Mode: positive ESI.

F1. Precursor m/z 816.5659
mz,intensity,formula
117.0946,6,
161.1163,7,C8H17O3+
184.0730,100,
185.0739,21,
233.1754,10,C12H25O4+
238.0500,9,
268.0037,8,
284.8109,6,
389.2443,9,
417.2477,10,
429.2901,7,
431.2202,6,
447.2819,5,
447.3023,7,
460.2782,15,
505.2927,6,
621.4552,5,
Result: Best ion formula, uncertain: C42H84NNaO10P+. This ion alone may not settle the call. Observed at 585 s.

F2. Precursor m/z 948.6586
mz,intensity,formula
86.0953,4,
227.1479,3,
229.1543,5,C11H21N2O3+
323.1670,4,
337.2593,4,
373.2194,3,
412.2906,23,C19H42NO8+
413.2881,3,
430.3028,32,C25H40N3O3+
431.3085,11,
448.3121,25,
449.3186,9,
466.3231,100,
467.3264,33,
468.3260,6,
483.3503,8,C24H51O9+
488.3064,34,
931.6404,10,C52H89N3O11+•
Result: [2M+NH4]+ of C26H43NO6; best candidate, uncertain: glycocholic acid, CC(CCC(=O)NCC(=O)O)C1CCC2C3C(O)CC4CC(O)CCC4(C)C3CC(O)C12C. This ion alone may not settle the call. Observed at 298 s.

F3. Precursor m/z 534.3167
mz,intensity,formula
86.0952,9,C5H12N+
98.9791,4,
104.1063,54,C5H14NO+
111.1161,5,C8H15+
146.9652,10,
146.9817,9,
177.0097,5,
181.0190,5,
184.0736,100,
185.0791,10,
283.1330,8,C18H19O3+
330.2768,5,C22H36NO+
351.2482,12,
431.2118,5,
463.2867,5,
475.2420,83,C23H40O8P+ (C3H9N lost)
476.2461,17,
534.3101,8,
Result: Best ion formula, uncertain: C26H49NO8P+. Likely class: Glycerophospholipids. Observed at 331 s.

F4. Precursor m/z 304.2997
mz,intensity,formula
91.0544,100,C7H7+
93.0703,9,C7H9+
101.9590,5,
103.0607,5,
105.0656,6,
106.0695,5,
121.0995,5,
129.0685,5,
131.0858,12,C10H11+
144.9943,5,
145.1028,5,
184.0680,7,
184.1282,6,
185.0764,5,
189.1569,5,
196.9257,7,
212.2359,42,C14H30N+ (C7H8 lost)
213.2466,8,
Result: The ion is C21H38N+. Likely class: Benzene and substituted derivatives. A better scan would help confirm this. Observed at 420 s.

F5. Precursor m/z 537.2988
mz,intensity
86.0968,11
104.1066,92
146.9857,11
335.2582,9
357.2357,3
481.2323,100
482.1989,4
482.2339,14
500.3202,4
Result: Mass differences fit C4H8 to 481.2323. Fragments with one fitting formula: 104.1066 C5H14NO+, 86.0968 C5H12N+. Possible markers: 104.1066 (choline). Ranked ion formulas (unconfirmed): C28H45N2O6S+ (score 0.17, explains 67%). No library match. Observed at 369 s.

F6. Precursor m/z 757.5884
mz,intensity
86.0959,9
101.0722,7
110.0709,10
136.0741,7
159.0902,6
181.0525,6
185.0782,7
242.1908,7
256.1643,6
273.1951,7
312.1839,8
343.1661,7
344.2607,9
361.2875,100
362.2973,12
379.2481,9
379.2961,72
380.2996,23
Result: Possibly a dimer of the ion at 379.2961. Fragments with one fitting formula: 86.0959 C5H12N+. No confident formula. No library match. Observed at 307 s.

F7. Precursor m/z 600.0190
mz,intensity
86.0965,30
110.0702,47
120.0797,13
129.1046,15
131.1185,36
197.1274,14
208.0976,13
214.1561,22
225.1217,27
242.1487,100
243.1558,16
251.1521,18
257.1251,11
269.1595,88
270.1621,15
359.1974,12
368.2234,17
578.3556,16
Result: Fragments with one fitting formula: 131.1185 C6H15N2O+, 86.0965 C5H12N+. Possible markers: 86.0965 (leucine or isoleucine immonium). No confident formula. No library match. Observed at 257 s.

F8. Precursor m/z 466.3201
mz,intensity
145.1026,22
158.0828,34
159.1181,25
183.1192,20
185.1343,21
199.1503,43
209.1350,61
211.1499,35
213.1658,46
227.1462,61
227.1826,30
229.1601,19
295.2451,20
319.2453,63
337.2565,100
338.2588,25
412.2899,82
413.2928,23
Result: Mass differences fit 3 H2O to 412.2899. No confident formula. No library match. Observed at 297 s.

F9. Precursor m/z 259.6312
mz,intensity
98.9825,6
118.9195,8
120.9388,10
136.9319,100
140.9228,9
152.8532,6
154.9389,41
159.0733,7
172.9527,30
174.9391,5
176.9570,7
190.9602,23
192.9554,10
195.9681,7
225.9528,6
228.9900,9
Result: Likely inorganic or metal-containing ion. Observed at 406 s.

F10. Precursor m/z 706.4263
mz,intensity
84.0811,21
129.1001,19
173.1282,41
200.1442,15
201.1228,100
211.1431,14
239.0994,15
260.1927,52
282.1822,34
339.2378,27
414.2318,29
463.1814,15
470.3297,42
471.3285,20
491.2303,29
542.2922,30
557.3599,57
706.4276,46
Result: Fragments with one fitting formula: 84.0811 C5H10N+. Possible markers: 84.0811 (lysine or pipecolate immonium). No confident formula. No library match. Observed at 254 s.

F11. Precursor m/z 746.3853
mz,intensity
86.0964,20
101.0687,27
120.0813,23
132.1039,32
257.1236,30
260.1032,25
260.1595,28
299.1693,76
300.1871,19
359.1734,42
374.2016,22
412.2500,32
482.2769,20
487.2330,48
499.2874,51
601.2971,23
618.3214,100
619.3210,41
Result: Fragments with one fitting formula: 120.0813 C8H10N+, 86.0964 C5H12N+. Possible markers: 120.0813 (phenylalanine immonium), 86.0964 (leucine or isoleucine immonium). No confident formula. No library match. Observed at 267 s.

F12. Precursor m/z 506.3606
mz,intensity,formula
86.0962,25,C5H12N+
104.1065,30,C5H14NO+
105.1088,3,
124.9993,32,C2H6O4P+
166.0646,5,C12H8N+
181.0261,12,C5H10O5P+
184.0435,5,
184.0728,100,C5H15NO4P+
194.9993,3,
240.1010,22,
506.3630,10,C26H53NO6P+ precursor
Result: Tentatively the lipid LPC O-18:2 (C26H52NO6P, [M+H]+). Observed at 423 s.

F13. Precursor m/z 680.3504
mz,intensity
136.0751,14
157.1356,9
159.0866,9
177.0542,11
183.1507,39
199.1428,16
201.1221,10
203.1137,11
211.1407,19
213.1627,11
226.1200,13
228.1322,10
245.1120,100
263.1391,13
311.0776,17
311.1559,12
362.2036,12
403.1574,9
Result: No confident formula. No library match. Observed at 256 s.

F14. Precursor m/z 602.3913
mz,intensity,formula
86.0939,6,
110.0736,9,
120.0799,12,C8H10N+
199.1509,13,
199.1797,37,C11H23N2O+
207.0638,9,C11H11O4+
211.1403,8,C6H19N4O4+
227.1486,11,C10H19N4O2+
227.1762,28,C12H23N2O2+
228.1820,8,
235.1429,6,C13H19N2O2+
245.1286,9,C14H17N2O2+
263.1390,100,C14H19N2O3+
264.1397,27,
266.1564,6,
289.1811,6,
376.2104,9,C21H30NO5+
453.2821,7,C26H37N4O3+
Result: Ion C32H52N5O6+, likely [M+H]+ of C32H51N5O6; structure open. Likely class: Polypeptides. A better scan would help confirm this. Observed at 274 s.

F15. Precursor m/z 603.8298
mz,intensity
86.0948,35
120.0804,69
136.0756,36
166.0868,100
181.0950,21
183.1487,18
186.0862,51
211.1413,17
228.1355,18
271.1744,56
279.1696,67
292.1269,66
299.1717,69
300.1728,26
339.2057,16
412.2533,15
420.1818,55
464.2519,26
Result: Fragments with one fitting formula: 166.0868 C9H12NO2+, 120.0804 C8H10N+. Possible markers: 120.0804 (phenylalanine immonium). No confident formula. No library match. Observed at 261 s.

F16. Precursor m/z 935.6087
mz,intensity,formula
104.0973,13,
184.0758,21,C12H10NO+
243.1078,6,
299.1631,7,
313.2715,10,C19H37O3+
355.2446,7,
429.2107,9,
450.3154,9,C33H40N+
468.3047,100,C22H47NO7P+
469.2954,17,
490.2917,15,
518.3014,8,C22H50NO8P2+
525.3289,7,
528.3524,7,
546.6906,7,
564.2961,19,
888.4905,6,
935.6219,12,
Result: The ion is C44H93N2O14P2+. A better scan would help confirm this. Observed at 365 s.

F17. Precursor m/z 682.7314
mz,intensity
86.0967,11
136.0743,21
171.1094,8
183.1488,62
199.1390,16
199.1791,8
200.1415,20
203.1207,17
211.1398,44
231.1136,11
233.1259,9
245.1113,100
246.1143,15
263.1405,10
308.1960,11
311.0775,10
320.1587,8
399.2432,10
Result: Fragments with one fitting formula: 86.0967 C5H12N+. No confident formula. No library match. Observed at 255 s.

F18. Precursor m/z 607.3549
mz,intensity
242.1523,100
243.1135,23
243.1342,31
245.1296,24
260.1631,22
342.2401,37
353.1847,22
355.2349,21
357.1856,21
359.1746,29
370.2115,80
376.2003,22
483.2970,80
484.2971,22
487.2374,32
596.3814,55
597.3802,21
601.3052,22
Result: No confident formula. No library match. Observed at 264 s.

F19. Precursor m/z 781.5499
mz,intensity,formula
104.1030,12,
184.0713,100,C5H15NO4P+
216.0685,7,
244.1316,5,
363.1824,5,
372.7866,6,
427.2774,17,
480.3307,7,
542.4854,9,
667.4213,7,
667.5135,6,
Result: Best ion formula, uncertain: C43H78N2O8P+. Observed at 481 s.

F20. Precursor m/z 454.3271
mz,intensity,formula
86.0970,24,C5H12N+
104.1065,100,C5H14NO+
105.1081,7,
125.0002,46,C2H6O4P+
166.0624,6,C5H13NO3P+
184.0742,94,
185.0772,5,
Result: Probably LPC O-14:0, C22H48NO6P, as [M+H]+. Observed at 373 s.

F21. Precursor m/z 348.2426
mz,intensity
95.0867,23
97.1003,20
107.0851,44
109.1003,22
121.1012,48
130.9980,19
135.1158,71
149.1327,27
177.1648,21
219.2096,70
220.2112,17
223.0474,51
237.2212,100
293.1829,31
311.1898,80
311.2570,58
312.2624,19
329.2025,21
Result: Fragments with one fitting formula: 149.1327 C11H17+, 135.1158 C10H15+, 121.1012 C9H13+, 109.1003 C8H13+, 107.0851 C8H11+, 97.1003 C7H13+. No confident formula. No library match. Observed at 450 s.

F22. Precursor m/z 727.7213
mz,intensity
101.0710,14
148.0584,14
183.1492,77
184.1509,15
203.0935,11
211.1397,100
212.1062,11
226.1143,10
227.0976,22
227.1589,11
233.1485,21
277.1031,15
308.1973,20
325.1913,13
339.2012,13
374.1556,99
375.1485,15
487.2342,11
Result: Fragments with one fitting formula: 101.0710 C4H9N2O+. No confident formula. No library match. Observed at 253 s.

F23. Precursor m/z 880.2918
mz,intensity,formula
109.0288,13,C6H5O2+
115.0862,6,
129.0976,3,
157.1382,4,
169.0525,26,C11H7NO+•
177.0549,100,C10H9O3+
178.0620,9,
231.1685,4,
239.1251,5,C13H19O4+
240.1311,4,
287.1422,4,C21H19O+
303.0916,5,C9H19O11+
345.0555,6,
345.0966,15,C18H17O7+
346.1031,4,
557.1725,13,
558.1647,5,C20H32NO17+
676.3936,5,
Result: Best ion formula, uncertain: C40H50NO21+. A better scan would help confirm this. Observed at 318 s.

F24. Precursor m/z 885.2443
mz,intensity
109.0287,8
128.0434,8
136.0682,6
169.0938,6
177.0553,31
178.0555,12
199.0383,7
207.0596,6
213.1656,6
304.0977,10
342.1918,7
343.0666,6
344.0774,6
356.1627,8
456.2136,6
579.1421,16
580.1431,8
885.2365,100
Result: Fragments with one fitting formula: 109.0287 C6H5O2+. No confident formula. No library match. Observed at 318 s.

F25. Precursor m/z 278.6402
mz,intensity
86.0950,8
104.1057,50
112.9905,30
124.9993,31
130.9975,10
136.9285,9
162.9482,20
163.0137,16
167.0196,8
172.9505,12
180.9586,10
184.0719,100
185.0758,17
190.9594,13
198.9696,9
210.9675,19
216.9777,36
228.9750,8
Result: No confident formula. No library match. Observed at 369 s.

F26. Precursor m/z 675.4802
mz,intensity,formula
104.1083,8,
282.2855,5,
318.2186,4,
319.0853,4,
339.2331,4,C23H31O2+
349.2348,100,
350.2400,24,
351.2452,15,
352.2544,9,
352.3126,4,
431.1490,4,
443.2696,4,
Result: Best ion formula, uncertain: C38H68NaO8+. Observed at 420 s.

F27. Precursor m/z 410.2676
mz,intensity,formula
83.0831,3,
84.0815,4,C5H10N+
155.0072,10,
238.2507,100,C16H32N+
239.2555,19,
256.2605,17,
257.2639,4,
410.2660,3,C19H41NO6P+ precursor
Result: Tentatively the lipid LPE O-14:1 (C19H40NO6P, [M+H]+). A better scan would help confirm this. Observed at 369 s.

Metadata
Organism: Mus musculus
MS platform: maXis
Study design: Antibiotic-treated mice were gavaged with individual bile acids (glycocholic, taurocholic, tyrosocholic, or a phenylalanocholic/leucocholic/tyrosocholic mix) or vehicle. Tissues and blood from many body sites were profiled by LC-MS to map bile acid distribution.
This injection: treatment: gavage of Glycocholic acid; material: stomach; extract: methanol-water (7:3); background: antibiotic treated (ampicillin, vancomycin, neomycin, metronidazole); health: healthy; method: C18 reverse phase, ESI positive, maXis Impact HD
Project: Antibiotic Mice All Tissue
Keywords: Antibiotics, Bile Acids, Mice tissue
